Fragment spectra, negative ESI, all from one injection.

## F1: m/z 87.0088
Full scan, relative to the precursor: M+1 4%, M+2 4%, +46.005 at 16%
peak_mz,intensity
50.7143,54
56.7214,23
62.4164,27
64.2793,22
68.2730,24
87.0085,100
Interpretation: Ion formula probably C3H3O3-. This scan alone may not settle the call. Some main peaks are unassigned, so the spectrum may be mixed. Retention time: 12.0 min. Energy setting: 35.

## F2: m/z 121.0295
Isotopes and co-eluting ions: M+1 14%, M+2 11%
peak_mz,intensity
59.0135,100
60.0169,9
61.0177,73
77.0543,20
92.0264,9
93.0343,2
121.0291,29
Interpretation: C7H5O2-; most likely C7H6O2 as [M-H]-. No structure assigned. Retention time: 12.1 min. Energy setting: 35.

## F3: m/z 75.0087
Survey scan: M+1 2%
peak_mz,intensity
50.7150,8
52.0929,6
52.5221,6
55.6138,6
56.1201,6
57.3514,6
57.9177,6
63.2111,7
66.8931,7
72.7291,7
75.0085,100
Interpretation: The ion is C2H3O3-. This scan alone may not settle the call. Retention time: 12.3 min. Energy setting: 35.

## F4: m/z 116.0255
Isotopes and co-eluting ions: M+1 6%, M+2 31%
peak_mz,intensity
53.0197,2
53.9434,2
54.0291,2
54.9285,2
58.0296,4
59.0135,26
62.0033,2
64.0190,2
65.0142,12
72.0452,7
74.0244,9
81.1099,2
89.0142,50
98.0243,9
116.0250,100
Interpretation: C6H2N3-; most likely C6H3N3 as [M-H]-. No structure assigned. Retention time: 12.0 min. Energy setting: 35.

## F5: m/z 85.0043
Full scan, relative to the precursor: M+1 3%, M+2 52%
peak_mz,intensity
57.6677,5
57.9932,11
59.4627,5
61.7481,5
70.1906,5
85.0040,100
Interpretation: The ion is C2HN2O2-. This scan alone may not settle the call. Retention time: 12.1 min. Energy setting: 35.

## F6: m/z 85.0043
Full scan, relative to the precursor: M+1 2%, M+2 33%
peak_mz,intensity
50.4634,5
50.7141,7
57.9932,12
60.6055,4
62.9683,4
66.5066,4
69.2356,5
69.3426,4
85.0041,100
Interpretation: The ion is C2HN2O2-. This scan alone may not settle the call. Retention time: 12.3 min. Energy setting: 35.

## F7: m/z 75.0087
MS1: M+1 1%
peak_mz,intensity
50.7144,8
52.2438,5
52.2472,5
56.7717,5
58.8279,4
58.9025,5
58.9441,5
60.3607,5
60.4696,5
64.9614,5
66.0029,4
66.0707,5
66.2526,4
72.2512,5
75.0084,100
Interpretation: The ion is C2H3O3-. Retention time: 12.3 min. Energy setting: 35.

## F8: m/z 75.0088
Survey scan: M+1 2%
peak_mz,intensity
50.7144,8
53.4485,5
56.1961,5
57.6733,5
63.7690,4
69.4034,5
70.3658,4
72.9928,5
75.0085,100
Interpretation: The ion is C2H3O3-. This scan alone may not settle the call. Retention time: 12.0 min. Energy setting: 35.

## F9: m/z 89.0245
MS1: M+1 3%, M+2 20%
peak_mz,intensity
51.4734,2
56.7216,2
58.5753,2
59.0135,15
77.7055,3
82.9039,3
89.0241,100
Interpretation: C3H5O3-; most likely C3H6O3 as [M-H]-. No structure assigned. This scan alone may not settle the call. Retention time: 12.0 min. Energy setting: 35.
Fragment ions: 89.0241: C3H5O3- precursor; 59.0135: C2H3O2-
Possible structures for C3H6O3 [M-H]- (probability): 2-methyloxirane-2,3-diol, CC1(O)OC1O: 0.24; Dihydroxyacetone, O=C(CO)CO: 0.11; cyclopropane-1,1,2-triol, OC1CC1(O)O: 0.09; Methoxyacetic acid, COCC(=O)O: 0.07; 2-(hydroxymethyl)oxiran-2-ol, OCC1(O)CO1: 0.03; none of these: 0.46

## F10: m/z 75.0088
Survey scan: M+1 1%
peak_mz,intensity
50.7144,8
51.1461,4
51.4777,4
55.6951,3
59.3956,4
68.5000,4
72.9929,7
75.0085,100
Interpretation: The ion is C2H3O3-. This scan alone may not settle the call. Retention time: 12.2 min. Energy setting: 35.

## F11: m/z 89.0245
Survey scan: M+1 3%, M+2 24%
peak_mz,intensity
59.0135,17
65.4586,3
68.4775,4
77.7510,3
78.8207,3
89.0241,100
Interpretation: C3H5O3-; most likely C3H6O3 as [M-H]-. No structure assigned. This scan alone may not settle the call. Retention time: 12.3 min. Energy setting: 35.
Fragment ions: 89.0241: C3H5O3- precursor; 59.0135: C2H3O2-
Possible structures for C3H6O3 [M-H]- (probability): 3-hydroxypropionic acid, O=C(O)CCO: 0.26; Methoxyacetic acid, COCC(=O)O: 0.07; Lactic acid, CC(O)C(=O)O: 0.07; Dihydroxyacetone, O=C(CO)CO: 0.06; 3-(hydroxymethyl)oxiran-2-ol, OCC1OC1O: 0.03; none of these: 0.51

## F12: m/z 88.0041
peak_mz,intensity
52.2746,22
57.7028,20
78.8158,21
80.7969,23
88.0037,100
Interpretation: The ion is C2H2NO3-. This scan alone may not settle the call. Retention time: 12.2 min. Energy setting: 35.

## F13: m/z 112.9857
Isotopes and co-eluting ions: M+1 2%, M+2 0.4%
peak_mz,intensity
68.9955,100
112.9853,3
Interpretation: [M-H]- of C2HF3O2, probably Trifluoroacetic acid, O=C(O)C(F)(F)F. This scan alone may not settle the call. Retention time: 12.1 min. Energy setting: 35.
Fragment ions: 112.9853: C2F3O2- precursor; 68.9955: CF3-
Possible structures for C2HF3O2 [M-H]- (probability): Trifluoroacetic acid, O=C(O)C(F)(F)F: 0.77; none of these: 0.23

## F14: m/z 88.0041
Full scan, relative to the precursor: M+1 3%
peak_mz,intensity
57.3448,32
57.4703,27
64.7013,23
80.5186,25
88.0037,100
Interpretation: The ion is C2H2NO3-. This scan alone may not settle the call. Retention time: 12.1 min. Energy setting: 35.

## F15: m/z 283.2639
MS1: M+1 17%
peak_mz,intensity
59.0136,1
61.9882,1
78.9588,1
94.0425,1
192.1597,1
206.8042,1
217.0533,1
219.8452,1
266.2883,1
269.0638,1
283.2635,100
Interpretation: Ion formula probably C18H35O2-. Retention time: 12.3 min. Energy setting: 35.

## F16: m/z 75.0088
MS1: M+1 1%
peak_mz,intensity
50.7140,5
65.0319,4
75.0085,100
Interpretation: The ion is C2H3O3-. This scan alone may not settle the call. Retention time: 12.1 min. Energy setting: 35.

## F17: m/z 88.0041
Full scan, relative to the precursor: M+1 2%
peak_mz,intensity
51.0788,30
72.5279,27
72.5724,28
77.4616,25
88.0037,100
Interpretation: The ion is C2H2NO3-. This scan alone may not settle the call. Retention time: 12.3 min. Energy setting: 35.

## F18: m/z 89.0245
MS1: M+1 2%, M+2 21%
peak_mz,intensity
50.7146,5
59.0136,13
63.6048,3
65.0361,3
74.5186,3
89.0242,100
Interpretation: The ion is C3H5O3-. This scan alone may not settle the call. Retention time: 12.2 min. Energy setting: 35.

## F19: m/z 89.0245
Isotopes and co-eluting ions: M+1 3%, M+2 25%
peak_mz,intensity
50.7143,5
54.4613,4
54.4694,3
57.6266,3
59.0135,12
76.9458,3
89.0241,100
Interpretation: The ion is C3H5O3-. This scan alone may not settle the call. Retention time: 12.3 min. Energy setting: 35.

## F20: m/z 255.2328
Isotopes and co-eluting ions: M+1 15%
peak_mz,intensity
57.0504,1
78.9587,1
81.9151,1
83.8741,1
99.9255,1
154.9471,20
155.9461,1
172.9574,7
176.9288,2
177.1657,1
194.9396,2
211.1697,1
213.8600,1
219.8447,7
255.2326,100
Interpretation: The ion is C16H31O2-. Retention time: 12.3 min. Energy setting: 35.

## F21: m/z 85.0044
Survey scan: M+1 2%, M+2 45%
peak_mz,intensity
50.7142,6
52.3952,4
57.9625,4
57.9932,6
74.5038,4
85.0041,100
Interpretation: The ion is C2HN2O2-. This scan alone may not settle the call. Retention time: 12.2 min. Energy setting: 35.

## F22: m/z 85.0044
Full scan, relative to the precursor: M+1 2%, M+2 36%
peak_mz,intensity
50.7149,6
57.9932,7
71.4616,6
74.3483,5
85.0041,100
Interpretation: The ion is C2HN2O2-. This scan alone may not settle the call. Retention time: 12.3 min. Energy setting: 35.

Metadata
Organism: Homo sapiens
Acquired on: Thermo Orbitrap Fusion Lumos Tribrid
Clinical group: leukemia
Method: HILIC negative mode
Material: pre-infusion CD19 CAR-T cells
Sample: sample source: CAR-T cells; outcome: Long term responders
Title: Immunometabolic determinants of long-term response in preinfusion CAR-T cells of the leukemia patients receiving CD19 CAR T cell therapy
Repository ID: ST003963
